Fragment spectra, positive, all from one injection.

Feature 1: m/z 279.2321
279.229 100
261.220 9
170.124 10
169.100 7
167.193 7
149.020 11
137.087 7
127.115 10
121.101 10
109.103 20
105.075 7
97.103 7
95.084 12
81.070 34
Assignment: Neutral losses: H2O to 261.220. By mass alone: 121.101 C9H13+, 81.070 C6H9+. Eluted at 374 s.

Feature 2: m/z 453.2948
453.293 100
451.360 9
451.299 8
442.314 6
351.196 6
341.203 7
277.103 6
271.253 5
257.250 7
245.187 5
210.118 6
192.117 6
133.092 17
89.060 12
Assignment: By mass alone: 89.060 C4H9O2+. Often a marker: 89.060 (polyethylene glycol unit); isomers are possible. Eluted at 378 s.

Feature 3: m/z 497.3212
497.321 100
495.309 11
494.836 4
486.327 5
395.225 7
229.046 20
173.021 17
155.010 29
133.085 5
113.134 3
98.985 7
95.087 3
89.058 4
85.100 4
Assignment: Not annotated. Eluted at 380 s.

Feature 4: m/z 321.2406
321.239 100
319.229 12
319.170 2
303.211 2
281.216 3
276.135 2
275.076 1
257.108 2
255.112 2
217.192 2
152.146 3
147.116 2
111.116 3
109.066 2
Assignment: Tentative composition C18H34NaO3+. This scan alone may not settle the call. Eluted at 364 s.

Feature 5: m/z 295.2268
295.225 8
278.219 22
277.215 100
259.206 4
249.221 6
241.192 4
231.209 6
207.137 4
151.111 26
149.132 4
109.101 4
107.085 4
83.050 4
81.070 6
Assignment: Probably FA 18:3;O, C18H30O3, as [M+H]+. Eluted at 360 s.
Assigned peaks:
- 81.070 C6H9+
- 109.101 C8H13+
- 149.132 C11H17+
- 151.111 C10H15O+
- 231.209 C17H27+ loss of CH2O2 + H2O
- 249.221 C17H29O+ loss of CH2O2
- 259.206 C18H27O+ loss of 2 H2O
- 277.215 C18H29O2+ loss of H2O
- 295.225 C18H31O3+ precursor

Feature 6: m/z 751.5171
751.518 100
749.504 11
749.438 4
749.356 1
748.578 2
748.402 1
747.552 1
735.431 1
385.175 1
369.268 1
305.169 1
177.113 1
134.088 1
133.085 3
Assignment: Tentative composition C37H76NaO13+. This ion alone may not settle the call. Eluted at 380 s.

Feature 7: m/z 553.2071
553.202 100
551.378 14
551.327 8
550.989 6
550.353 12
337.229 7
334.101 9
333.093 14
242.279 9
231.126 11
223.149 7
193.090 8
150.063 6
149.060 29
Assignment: Tentative composition C28H34NaO10+. This scan alone may not settle the call. Eluted at 355 s.

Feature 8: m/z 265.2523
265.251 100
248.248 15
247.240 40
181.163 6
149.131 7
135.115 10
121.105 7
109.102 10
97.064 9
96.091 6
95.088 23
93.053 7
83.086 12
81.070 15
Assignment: Composition C18H33O+; not identified further. Eluted at 381 s.

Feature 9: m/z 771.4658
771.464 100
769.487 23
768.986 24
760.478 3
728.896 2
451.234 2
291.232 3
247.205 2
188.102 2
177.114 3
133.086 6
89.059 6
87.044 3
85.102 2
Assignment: By mass alone: 133.086 C6H13O3+, 89.059 C4H9O2+, 87.044 C4H7O2+, 85.102 C6H13+. Often a marker: 133.086 (polyethylene glycol unit), 89.059 (polyethylene glycol unit); isomers are possible. Eluted at 367 s.

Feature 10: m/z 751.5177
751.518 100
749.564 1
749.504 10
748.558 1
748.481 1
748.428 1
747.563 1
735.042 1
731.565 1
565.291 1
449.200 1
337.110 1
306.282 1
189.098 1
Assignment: Tentative composition C37H76NaO13+. This ion alone may not settle the call. Eluted at 381 s.

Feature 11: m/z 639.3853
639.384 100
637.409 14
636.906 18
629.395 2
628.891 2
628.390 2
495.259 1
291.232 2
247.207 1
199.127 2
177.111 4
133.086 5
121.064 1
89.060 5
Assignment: By mass alone: 133.086 C6H13O3+, 89.060 C4H9O2+. Often a marker: 133.086 (polyethylene glycol unit), 89.060 (polyethylene glycol unit); isomers are possible. Eluted at 370 s.

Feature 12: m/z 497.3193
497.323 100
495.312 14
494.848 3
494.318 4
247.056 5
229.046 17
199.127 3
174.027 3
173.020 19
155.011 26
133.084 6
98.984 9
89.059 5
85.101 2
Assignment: By mass alone: 89.059 C4H9O2+, 85.101 C6H13+. Often a marker: 89.059 (polyethylene glycol unit); isomers are possible. Eluted at 381 s.

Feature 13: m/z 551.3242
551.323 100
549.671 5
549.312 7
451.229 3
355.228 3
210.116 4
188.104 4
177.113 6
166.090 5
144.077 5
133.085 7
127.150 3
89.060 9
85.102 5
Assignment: By mass alone: 89.060 C4H9O2+, 85.102 C6H13+. Often a marker: 89.060 (polyethylene glycol unit); isomers are possible. Eluted at 366 s.

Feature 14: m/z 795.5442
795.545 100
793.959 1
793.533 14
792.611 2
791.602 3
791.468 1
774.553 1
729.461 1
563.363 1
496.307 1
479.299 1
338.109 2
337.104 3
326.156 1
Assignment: Tentative composition C39H80NaO14+. This ion alone may not settle the call. Eluted at 379 s.

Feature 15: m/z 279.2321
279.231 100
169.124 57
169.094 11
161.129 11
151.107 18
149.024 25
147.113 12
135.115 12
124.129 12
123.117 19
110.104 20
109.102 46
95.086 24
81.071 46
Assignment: Composition C18H31O2+; not identified further. Eluted at 373 s.

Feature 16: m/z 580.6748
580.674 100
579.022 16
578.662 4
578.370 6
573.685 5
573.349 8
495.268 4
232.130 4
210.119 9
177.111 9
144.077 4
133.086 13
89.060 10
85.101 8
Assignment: By mass alone: 133.086 C6H13O3+, 89.060 C4H9O2+, 85.101 C6H13+. Often a marker: 133.086 (polyethylene glycol unit), 89.060 (polyethylene glycol unit); isomers are possible. Eluted at 366 s.

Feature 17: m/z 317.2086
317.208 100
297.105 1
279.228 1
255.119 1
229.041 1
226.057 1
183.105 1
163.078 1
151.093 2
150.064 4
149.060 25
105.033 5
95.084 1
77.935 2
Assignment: Tentative composition C18H30NaO3+. This scan alone may not settle the call. Eluted at 360 s.
Assigned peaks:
- 105.033 C7H5O+
- 149.060 C9H9O2+
- 317.208 C18H30NaO3+ precursor

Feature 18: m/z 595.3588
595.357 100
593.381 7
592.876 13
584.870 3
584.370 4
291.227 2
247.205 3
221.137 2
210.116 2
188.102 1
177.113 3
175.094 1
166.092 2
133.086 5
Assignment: By mass alone: 133.086 C6H13O3+. Often a marker: 133.086 (polyethylene glycol unit); isomers are possible. Eluted at 372 s.

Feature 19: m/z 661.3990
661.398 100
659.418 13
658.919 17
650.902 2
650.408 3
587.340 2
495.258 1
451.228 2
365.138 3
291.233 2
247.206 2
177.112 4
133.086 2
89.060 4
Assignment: Tentative composition C30H61O15+. Eluted at 370 s.

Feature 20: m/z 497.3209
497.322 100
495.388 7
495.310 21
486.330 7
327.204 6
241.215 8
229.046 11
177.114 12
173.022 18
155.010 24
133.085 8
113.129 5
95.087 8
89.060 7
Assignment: By mass alone: 89.060 C4H9O2+. Often a marker: 89.060 (polyethylene glycol unit); isomers are possible. Eluted at 378 s.

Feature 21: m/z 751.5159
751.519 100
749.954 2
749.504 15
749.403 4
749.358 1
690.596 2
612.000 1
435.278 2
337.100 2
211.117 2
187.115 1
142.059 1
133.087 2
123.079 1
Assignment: Tentative composition C37H76NaO13+. This ion alone may not settle the call. Eluted at 379 s.

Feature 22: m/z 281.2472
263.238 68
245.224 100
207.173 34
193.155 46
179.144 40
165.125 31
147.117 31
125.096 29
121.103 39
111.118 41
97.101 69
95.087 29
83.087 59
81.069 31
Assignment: Composition C18H33O2+; not identified further. This scan alone may not settle the call. Eluted at 356 s.

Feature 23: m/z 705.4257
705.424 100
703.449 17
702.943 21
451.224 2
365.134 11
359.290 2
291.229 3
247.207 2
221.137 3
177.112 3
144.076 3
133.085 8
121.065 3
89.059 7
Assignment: By mass alone: 144.076 C5H10N3O2+, 89.059 C4H9O2+. Often a marker: 89.059 (polyethylene glycol unit); isomers are possible. Eluted at 368 s.

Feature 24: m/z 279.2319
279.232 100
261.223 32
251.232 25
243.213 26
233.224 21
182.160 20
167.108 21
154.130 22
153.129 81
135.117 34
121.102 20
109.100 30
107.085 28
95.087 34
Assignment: Composition C18H31O2+; not identified further. This scan alone may not settle the call. Eluted at 377 s.

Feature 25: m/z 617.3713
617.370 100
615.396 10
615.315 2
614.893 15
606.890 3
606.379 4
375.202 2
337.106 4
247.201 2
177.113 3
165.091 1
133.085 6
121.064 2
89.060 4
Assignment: By mass alone: 89.060 C4H9O2+. Often a marker: 89.060 (polyethylene glycol unit); isomers are possible. Eluted at 370 s.

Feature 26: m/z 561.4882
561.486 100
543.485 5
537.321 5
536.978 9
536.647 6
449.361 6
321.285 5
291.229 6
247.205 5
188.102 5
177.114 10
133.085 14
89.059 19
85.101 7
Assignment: Tentative composition C36H65O4+. This scan alone may not settle the call. Eluted at 366 s.

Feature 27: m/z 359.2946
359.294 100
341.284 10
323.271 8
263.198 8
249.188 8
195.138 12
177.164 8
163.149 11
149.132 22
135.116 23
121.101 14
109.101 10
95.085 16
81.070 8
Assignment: [M+H-H2O]+ of C24H40O3; best candidate, uncertain: Lithocholic acid, CC(CCC(=O)O)C1CCC2C3CCC4CC(O)CCC4(C)C3CCC12C. Class: Steroids and steroid derivatives. Eluted at 369 s.
Assigned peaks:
- 81.070 C6H9+
- 95.085 C7H11+
- 109.101 C8H13+
- 121.101 C9H13+
- 135.116 C10H15+
- 149.132 C11H17+
- 177.164 C13H21+
- 195.138 C12H19O2+
- 341.284 C24H37O+ loss of H2O
- 359.294 C24H39O2+ precursor
Structure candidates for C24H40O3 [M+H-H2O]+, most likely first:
- Lithocholic acid, CC(CCC(=O)O)C1CCC2C3CCC4CC(O)CCC4(C)C3CCC12C: 58%
- CC(CCC(=O)O)C1CCC2C3CCC4CCCC(O)C4(C)C3CCC12C: 4%
- 7alpha-Hydroxy-5beta-cholan-24-oic Acid, CC(CCC(=O)O)C1CCC2C3C(O)CC4CCCCC4(C)C3CCC12C: 3%
- something else: 35%

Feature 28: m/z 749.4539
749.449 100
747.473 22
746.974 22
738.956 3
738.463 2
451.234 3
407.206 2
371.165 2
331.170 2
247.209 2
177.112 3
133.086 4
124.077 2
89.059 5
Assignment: By mass alone: 133.086 C6H13O3+, 89.059 C4H9O2+. Often a marker: 133.086 (polyethylene glycol unit), 89.059 (polyethylene glycol unit); isomers are possible. Eluted at 367 s.

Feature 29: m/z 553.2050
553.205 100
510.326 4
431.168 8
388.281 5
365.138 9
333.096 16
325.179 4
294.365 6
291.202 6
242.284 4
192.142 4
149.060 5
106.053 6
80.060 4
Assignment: Tentative composition C28H34NaO10+. This scan alone may not settle the call. Eluted at 360 s.

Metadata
Source: Homo sapiens
Acquired on: maXis
Material: feces
Dataset: Danone fermentation study
